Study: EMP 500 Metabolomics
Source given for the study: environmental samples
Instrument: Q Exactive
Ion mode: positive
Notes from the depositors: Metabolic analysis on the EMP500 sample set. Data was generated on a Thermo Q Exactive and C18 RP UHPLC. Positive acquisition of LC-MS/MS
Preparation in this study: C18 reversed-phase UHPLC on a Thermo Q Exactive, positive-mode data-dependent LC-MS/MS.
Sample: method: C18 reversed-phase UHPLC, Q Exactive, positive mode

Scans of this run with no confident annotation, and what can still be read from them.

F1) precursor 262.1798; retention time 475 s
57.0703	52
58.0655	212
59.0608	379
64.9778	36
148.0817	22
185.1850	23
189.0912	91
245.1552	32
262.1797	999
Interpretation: Ion formula C16H24NO2+; adduct and structure open. This scan alone may not settle the call.

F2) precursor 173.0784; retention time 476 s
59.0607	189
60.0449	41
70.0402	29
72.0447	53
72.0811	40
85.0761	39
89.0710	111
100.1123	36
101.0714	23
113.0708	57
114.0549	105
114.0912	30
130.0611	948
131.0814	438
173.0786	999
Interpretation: Low-mass fragments fit 131.0814 C5H11N2O2+, 114.0549 C5H8NO2+, 113.0708 C5H9N2O+.

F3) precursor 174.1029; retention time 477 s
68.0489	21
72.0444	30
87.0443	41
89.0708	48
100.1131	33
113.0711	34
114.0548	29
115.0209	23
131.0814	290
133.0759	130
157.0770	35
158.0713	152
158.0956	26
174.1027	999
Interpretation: Best ion formula, uncertain: C10H12N3+.
